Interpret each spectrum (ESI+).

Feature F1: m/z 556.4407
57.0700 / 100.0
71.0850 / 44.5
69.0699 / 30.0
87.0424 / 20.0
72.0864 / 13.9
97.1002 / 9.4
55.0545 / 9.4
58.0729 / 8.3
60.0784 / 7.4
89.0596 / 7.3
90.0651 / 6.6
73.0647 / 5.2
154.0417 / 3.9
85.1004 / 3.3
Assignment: Tentatively Octaethylene glycol monododecyl ether, CCCCCCCCCCCCOCCOCCOCCOCCOCCOCCOCCOCCO or a related isomer (C28H58O9, [M+NH4]+). Observed at 7.5 min.
Possible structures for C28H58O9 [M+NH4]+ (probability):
- Octaethylene glycol monododecyl ether, CCCCCCCCCCCCOCCOCCOCCOCCOCCOCCOCCOCCO: 68%
- CCCCCCCCCCOCCOCCOCCOCCOCCOCCOCCOCCOCC: 3%
- other: 29%
Peak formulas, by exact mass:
- 55.0545 C4H7+
- 57.0700 C4H9+
- 69.0699 C5H9+
- 71.0850 C5H11+
- 73.0647 C4H9O+
- 89.0596 C4H9O2+
- 97.1002 C7H13+

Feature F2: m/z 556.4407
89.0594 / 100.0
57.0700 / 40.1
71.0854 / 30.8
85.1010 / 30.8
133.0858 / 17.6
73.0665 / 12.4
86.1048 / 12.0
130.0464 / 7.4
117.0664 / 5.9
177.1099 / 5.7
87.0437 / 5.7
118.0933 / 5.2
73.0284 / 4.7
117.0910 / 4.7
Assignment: Likely Octaethylene glycol monododecyl ether, CCCCCCCCCCCCOCCOCCOCCOCCOCCOCCOCCOCCO or a close isomer (C28H58O9, [M+NH4]+). Likely class: Organooxygen compounds. Observed at 7.5 min.
Possible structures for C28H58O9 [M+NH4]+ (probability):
- Octaethylene glycol monododecyl ether, CCCCCCCCCCCCOCCOCCOCCOCCOCCOCCOCCOCCO: 73%
- other: 27%
Peak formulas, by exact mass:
- 57.0700 C4H9+
- 71.0854 C5H11+
- 73.0284 C3H5O2+
- 85.1010 C6H13+
- 87.0437 C4H7O2+
- 89.0594 C4H9O2+
- 117.0910 C6H13O2+
- 133.0858 C6H13O3+

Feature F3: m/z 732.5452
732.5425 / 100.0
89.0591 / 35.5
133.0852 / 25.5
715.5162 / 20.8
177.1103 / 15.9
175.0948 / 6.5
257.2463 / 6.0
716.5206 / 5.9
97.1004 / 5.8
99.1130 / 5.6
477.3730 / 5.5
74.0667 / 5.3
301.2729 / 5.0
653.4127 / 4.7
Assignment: Ion C36H78NO13+, likely [M+NH4]+ of C36H74O13; structure open. This scan alone may not settle the call. Observed at 7.5 min.
Possible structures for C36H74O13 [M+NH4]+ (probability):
- CCCCCCCCCCCCOCCOCCOCCOCCOCCOCCOCCOCCOCCOCCOCCOCCO: 32%
- CCCCCCCOCCOCCOCCOCCOCCOCCOCCOCCOCCOCCOCCOCCOCCCCC: 4%
- CCCCCCCCOCCOCCOCCOCCOCCOCCOCCOCCOCCOCCOCCOCCOCCCC: 3%
- other: 61%
Peak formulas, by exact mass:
- 89.0591 C4H9O2+
- 97.1004 C7H13+
- 133.0852 C6H13O3+
- 257.2463 C16H33O2+
- 301.2729 C18H37O3+
- 715.5162 C36H75O13+ (NH3 lost)
- 732.5425 C36H78NO13+ precursor

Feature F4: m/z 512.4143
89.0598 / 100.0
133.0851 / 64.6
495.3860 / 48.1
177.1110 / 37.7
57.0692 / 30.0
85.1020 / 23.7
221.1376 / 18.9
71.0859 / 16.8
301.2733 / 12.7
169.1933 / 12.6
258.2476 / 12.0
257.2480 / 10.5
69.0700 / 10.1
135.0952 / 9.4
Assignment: Tentatively Dodecylheptaglycol, CCCCCCCCCCCCOCCOCCOCCOCCOCCOCCOCCO or a related isomer (C26H54O8, [M+NH4]+). Likely class: Organooxygen compounds. Observed at 7.5 min.
Possible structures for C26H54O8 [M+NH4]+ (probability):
- Dodecylheptaglycol, CCCCCCCCCCCCOCCOCCOCCOCCOCCOCCOCCO: 60%
- other: 40%
Peak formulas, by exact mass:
- 57.0692 C4H9+
- 69.0700 C5H9+
- 71.0859 C5H11+
- 85.1020 C6H13+
- 89.0598 C4H9O2+
- 133.0851 C6H13O3+
- 177.1110 C8H17O4+
- 221.1376 C10H21O5+
- 257.2480 C16H33O2+
- 495.3860 C26H55O8+ (NH3 lost)

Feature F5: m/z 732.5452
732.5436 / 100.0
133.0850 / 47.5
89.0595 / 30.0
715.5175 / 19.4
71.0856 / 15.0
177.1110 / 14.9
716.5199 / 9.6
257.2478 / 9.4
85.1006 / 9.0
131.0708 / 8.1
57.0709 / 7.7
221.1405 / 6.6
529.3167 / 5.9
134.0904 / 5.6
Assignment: Ion C36H78NO13+, likely [M+NH4]+ of C36H74O13; structure open. Observed at 7.5 min.
Possible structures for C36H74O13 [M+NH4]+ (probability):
- CCCCCCCCCCCCOCCOCCOCCOCCOCCOCCOCCOCCOCCOCCOCCOCCO: 45%
- CCCCCCCOCCOCCOCCOCCOCCOCCOCCOCCOCCOCCOCCOCCOCCCCC: 5%
- CCCCCCCCOCCOCCOCCOCCOCCOCCOCCOCCOCCOCCOCCOCCOCCCC: 4%
- CCCCCCOCCOCCOCCOCCOCCOCCOCCOCCOCCOCCOCCOCCOCCCCCC: 3%
- other: 43%
Peak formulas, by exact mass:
- 71.0856 C5H11+
- 85.1006 C6H13+
- 89.0595 C4H9O2+
- 131.0708 C6H11O3+
- 133.0850 C6H13O3+
- 177.1110 C8H17O4+
- 221.1405 C13H19NO2+•
- 257.2478 C16H33O2+
- 715.5175 C36H75O13+ (NH3 lost)
- 732.5436 C36H78NO13+ precursor

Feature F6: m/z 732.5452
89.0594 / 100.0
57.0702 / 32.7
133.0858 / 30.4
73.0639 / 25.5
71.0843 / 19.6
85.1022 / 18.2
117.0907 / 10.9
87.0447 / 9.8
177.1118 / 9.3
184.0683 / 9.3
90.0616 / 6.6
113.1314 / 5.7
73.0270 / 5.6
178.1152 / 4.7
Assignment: Tentatively CCCCCCCCCCCCOCCOCCOCCOCCOCCOCCOCCOCCOCCOCCOCCOCCO or a related isomer (C36H74O13, [M+NH4]+). Likely class: Organooxygen compounds. Observed at 7.5 min.
Possible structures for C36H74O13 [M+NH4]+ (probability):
- CCCCCCCCCCCCOCCOCCOCCOCCOCCOCCOCCOCCOCCOCCOCCOCCO: 54%
- other: 46%
Peak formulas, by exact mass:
- 57.0702 C4H9+
- 73.0639 C4H9O+
- 87.0447 C4H7O2+
- 89.0594 C4H9O2+
- 113.1314 C8H17+
- 117.0907 C6H13O2+
- 133.0858 C6H13O3+
- 177.1118 C8H17O4+

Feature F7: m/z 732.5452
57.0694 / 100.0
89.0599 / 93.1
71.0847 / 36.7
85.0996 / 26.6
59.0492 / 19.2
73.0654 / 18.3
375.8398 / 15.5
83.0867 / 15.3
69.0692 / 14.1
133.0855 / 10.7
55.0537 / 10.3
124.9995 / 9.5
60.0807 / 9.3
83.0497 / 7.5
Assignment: Ion C36H78NO13+, likely [M+NH4]+ of C36H74O13; structure open. Observed at 7.5 min.
Possible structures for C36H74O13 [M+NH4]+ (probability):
- CCCCCCCCCCCCOCCOCCOCCOCCOCCOCCOCCOCCOCCOCCOCCOCCO: 30%
- CCCCCCCCCCOCCOCCOCCOCCOCCOCCOCCOCCOCCOCCOCCOCCOCC: 21%
- other: 49%
Peak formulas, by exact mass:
- 55.0537 C4H7+
- 57.0694 C4H9+
- 59.0492 C3H7O+
- 69.0692 C5H9+
- 71.0847 C5H11+
- 73.0654 C4H9O+
- 83.0497 C5H7O+
- 89.0599 C4H9O2+
- 133.0855 C6H13O3+

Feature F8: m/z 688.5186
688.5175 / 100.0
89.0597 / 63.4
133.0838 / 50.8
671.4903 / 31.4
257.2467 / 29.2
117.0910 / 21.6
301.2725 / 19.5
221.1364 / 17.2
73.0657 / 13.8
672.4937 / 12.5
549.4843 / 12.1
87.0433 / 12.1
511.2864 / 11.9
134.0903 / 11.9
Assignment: Tentatively CCCCCCCCCCCCOCCOCCOCCOCCOCCOCCOCCOCCOCCOCCOCCO or a related isomer (C34H70O12, [M+NH4]+). Observed at 7.5 min.
Possible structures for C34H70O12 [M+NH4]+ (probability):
- CCCCCCCCCCCCOCCOCCOCCOCCOCCOCCOCCOCCOCCOCCOCCO: 38%
- CCCCCCCOCCOCCOCCOCCOCCOCCOCCOCCOCCOCCOCCOCCCCC: 9%
- CCCCCCCCCOCCOCCOCCOCCOCCOCCOCCOCCOCCOCCOCCOCCC: 3%
- other: 50%
Peak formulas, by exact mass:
- 87.0433 C4H7O2+
- 89.0597 C4H9O2+
- 117.0910 C6H13O2+
- 257.2467 C16H33O2+
- 301.2725 C18H37O3+
- 671.4903 C34H71O12+ (NH3 lost)
- 688.5175 C34H74NO12+ precursor

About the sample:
Organism or sample type: Tolypocladium inflatum
MS platform: 6545 Q-TOF LC/MS
Preparation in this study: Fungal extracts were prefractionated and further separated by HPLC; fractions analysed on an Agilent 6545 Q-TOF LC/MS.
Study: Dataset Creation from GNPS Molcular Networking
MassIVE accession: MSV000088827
